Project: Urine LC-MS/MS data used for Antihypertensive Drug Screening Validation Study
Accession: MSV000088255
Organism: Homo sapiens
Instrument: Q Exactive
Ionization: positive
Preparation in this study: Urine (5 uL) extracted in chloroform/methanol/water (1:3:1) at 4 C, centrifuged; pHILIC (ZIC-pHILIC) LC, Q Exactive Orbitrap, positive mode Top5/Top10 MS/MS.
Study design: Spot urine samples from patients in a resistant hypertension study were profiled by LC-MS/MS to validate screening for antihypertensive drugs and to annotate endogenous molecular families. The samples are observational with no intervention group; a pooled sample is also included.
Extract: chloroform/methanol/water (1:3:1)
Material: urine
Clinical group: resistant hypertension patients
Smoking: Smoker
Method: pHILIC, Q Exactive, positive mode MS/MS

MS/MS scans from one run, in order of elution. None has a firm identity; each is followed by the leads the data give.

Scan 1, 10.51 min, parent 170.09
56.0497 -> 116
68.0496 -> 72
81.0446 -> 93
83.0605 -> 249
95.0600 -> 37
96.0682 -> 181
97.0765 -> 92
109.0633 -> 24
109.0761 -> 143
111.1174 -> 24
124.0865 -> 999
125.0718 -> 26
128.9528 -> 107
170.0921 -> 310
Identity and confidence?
Small ions: 124.0865 C6H10N3+, 56.0497 C3H6N+.

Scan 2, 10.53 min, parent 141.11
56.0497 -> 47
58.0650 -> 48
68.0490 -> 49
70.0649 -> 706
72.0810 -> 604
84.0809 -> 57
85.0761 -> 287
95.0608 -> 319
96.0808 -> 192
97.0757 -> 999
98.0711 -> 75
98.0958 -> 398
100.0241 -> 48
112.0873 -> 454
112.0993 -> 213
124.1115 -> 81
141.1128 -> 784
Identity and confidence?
Small ions: 72.0810 C4H10N+.

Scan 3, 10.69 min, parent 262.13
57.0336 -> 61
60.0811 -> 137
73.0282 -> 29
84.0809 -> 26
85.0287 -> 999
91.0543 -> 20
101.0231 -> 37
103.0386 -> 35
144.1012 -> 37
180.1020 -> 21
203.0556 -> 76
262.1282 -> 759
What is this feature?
Small ions: 85.0287 C4H5O2+, 60.0811 C3H10N+, 57.0336 C3H5O+. Commonly read as 85.0287 (the acylcarnitine marker), though other structures fit.

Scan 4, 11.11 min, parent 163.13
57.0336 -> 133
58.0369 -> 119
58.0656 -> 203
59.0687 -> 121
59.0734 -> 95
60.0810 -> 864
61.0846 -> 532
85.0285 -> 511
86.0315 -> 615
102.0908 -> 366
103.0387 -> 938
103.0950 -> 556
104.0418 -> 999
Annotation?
Unknown.

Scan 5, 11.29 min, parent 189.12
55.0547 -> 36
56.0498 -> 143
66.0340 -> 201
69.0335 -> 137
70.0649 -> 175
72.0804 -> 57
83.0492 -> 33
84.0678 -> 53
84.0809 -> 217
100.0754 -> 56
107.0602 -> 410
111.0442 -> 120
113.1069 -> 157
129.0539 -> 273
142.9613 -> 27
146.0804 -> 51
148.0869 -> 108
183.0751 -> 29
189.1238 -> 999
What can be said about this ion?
Not annotated.

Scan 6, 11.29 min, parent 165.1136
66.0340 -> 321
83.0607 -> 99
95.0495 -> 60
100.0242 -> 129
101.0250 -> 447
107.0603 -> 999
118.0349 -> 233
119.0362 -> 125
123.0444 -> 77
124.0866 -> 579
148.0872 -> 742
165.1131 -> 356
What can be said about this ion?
Small ions: 148.0872 C8H10N3+, 124.0866 C6H10N3+, 107.0603 C6H7N2+, 95.0495 C6H7O+, 83.0607 C4H7N2+, 66.0340 C4H4N+.

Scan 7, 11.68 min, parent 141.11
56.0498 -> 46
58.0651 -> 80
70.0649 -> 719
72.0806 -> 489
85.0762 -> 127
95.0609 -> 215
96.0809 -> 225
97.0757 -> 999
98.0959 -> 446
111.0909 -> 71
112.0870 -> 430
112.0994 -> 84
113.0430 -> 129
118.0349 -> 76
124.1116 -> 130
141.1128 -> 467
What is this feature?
Small ions: 72.0806 C4H10N+, 58.0651 C3H8N+.

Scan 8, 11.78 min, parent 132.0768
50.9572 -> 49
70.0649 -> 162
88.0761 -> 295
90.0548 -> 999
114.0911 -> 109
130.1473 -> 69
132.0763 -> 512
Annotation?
Small ions: 90.0548 C3H8NO2+, 88.0761 C4H10NO+, 70.0649 C4H8N+. Commonly read as 70.0649 (proline immonium), though other structures fit.

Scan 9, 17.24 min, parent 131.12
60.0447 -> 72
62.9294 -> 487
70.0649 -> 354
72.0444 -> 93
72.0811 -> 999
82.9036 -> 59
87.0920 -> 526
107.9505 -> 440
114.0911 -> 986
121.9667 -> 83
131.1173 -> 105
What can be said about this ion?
Small ions: 87.0920 C4H11N2+, 72.0811 C4H10N+, 60.0447 C2H6NO+.

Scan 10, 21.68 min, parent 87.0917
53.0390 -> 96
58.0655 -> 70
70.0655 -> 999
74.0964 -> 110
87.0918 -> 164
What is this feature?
Small ions: 70.0655 C4H8N+, 58.0655 C3H8N+. Commonly read as 70.0655 (proline immonium), though other structures fit.

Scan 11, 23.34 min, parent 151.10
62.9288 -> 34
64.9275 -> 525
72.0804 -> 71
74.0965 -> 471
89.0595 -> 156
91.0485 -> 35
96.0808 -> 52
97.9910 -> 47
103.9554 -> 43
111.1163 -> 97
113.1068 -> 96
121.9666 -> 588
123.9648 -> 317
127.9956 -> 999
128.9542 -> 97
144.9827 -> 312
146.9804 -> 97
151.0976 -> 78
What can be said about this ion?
Small ions: 96.0808 C6H10N+, 74.0965 C4H12N+, 72.0804 C4H10N+.
